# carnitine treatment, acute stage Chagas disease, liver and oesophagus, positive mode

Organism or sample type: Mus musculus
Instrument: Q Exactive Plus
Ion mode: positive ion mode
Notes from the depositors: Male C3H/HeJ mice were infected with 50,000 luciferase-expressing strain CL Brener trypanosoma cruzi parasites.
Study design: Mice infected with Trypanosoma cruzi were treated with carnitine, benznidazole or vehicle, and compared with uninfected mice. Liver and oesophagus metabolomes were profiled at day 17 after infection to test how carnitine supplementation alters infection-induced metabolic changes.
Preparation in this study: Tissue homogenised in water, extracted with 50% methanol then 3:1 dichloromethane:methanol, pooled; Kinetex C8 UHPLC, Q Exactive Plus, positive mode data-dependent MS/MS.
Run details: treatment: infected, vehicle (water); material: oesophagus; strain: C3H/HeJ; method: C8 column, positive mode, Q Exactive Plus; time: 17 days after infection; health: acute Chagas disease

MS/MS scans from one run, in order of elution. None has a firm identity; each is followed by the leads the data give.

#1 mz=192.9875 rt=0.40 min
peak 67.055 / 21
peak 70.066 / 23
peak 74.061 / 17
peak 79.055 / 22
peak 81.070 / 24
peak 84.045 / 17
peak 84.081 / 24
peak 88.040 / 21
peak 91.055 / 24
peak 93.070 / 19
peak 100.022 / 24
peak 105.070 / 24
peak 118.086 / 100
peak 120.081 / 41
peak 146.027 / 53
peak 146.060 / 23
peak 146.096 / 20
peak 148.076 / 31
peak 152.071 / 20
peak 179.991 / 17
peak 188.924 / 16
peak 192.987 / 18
Unknown.

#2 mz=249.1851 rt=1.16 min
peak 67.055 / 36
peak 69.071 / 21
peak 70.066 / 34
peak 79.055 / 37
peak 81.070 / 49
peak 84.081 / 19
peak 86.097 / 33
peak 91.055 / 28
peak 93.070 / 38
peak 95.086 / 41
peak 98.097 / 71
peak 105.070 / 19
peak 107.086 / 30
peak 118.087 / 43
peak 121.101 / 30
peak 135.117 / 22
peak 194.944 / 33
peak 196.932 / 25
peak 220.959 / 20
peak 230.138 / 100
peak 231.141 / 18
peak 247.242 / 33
Small ions: 135.117 C10H15+, 121.101 C9H13+, 107.086 C8H11+, 105.070 C8H9+, 98.097 C6H12N+, 95.086 C7H11+, 93.070 C7H9+, 91.055 C7H7+, 86.097 C5H12N+, 84.081 C5H10N+, 81.070 C6H9+, 79.055 C6H7+, 70.066 C4H8N+, 69.071 C5H9+, 67.055 C5H7+. Commonly read as 91.055 (benzyl or tropylium), 86.097 (leucine or isoleucine immonium), 84.081 (lysine or pipecolate immonium), though other structures fit.

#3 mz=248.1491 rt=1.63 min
peak 56.965 / 46
peak 67.055 / 46 C5H7+ (loss of C6H15NO5)
peak 70.066 / 29
peak 79.055 / 42 C6H7+ (loss of C5H15NO5)
peak 81.070 / 50 C6H9+ (loss of C5H13NO5)
peak 84.960 / 44
peak 85.029 / 43 C4H5O2+ (loss of C7H17NO3)
peak 86.097 / 35
peak 91.055 / 35 C7H7+ (loss of C4H15NO5)
peak 93.070 / 44 C7H9+ (loss of C4H13NO5)
peak 95.086 / 54 C7H11+ (loss of C4H11NO5)
peak 98.097 / 67
peak 107.086 / 31 C8H11+ (loss of C3H11NO5)
peak 121.101 / 37 C9H13+ (loss of C2H9NO5)
peak 131.001 / 28
peak 158.996 / 31
peak 172.952 / 31
peak 189.007 / 32
peak 194.943 / 45
peak 201.007 / 40
peak 230.138 / 100 C11H20NO4+ (loss of H2O)
peak 248.149 / 60 precursor
Best ion formula, uncertain: C11H22NO5+.
